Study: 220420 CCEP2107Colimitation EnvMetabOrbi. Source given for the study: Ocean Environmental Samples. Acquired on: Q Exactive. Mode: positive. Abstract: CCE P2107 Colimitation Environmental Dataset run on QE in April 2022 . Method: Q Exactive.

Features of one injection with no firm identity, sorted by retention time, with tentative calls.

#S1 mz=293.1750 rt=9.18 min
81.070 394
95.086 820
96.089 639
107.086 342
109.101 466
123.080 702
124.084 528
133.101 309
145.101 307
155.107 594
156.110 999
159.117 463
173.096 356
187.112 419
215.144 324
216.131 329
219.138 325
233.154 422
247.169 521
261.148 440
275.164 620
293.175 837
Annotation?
Composition C17H25O4+; not identified further. Estimated probability 0.99.
Annotated peaks: 293.175 C17H25O4+ precursor; 275.164 C17H23O3+ loss of H2O; 261.148 C16H21O3+ loss of CH4O; 247.169 C16H23O2+ loss of CH2O2; 233.154 C15H21O2+ loss of C2H4O2; 219.138 C14H19O2+ loss of C3H6O2; 215.144 C15H19O+ loss of C2H6O3; 187.112 C13H15O+; 173.096 C12H13O+; 159.117 C12H15+; 155.107 C9H15O2+; 145.101 C11H13+; 133.101 C10H13+; 123.080 C8H11O+; 109.101 C8H13+; 107.086 C8H11+; 95.086 C7H11+; 81.070 C6H9+

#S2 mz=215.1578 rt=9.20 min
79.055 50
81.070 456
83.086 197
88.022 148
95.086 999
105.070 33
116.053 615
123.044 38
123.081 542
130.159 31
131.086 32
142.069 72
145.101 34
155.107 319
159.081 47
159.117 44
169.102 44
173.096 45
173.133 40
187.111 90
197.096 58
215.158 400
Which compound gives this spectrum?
Ion C11H23N2S+, likely [M+H]+ of C11H22N2S; structure open. Estimated probability 0.75.
Candidates for C11H22N2S [M+H]+, with the chance of each: 10% 3-cyclohexyl-1,1-diethylthiourea, CCN(CC)C(=S)NC1CCCCC1; 90% none of these
Annotated peaks: 215.158 C11H23N2S+ precursor; 142.069 C7H12NS+ loss of C4H11N; 116.053 C5H10NS+ loss of C6H13N; 95.086 C7H11+; 88.022 C3H6NS+; 83.086 C6H11+; 81.070 C6H9+; 79.055 C6H7+

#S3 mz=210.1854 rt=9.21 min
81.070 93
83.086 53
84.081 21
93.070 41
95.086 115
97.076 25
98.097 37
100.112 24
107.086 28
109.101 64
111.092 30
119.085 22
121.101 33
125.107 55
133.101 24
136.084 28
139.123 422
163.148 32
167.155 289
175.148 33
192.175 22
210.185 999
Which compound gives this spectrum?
Best ion formula, uncertain: C13H24NO+.
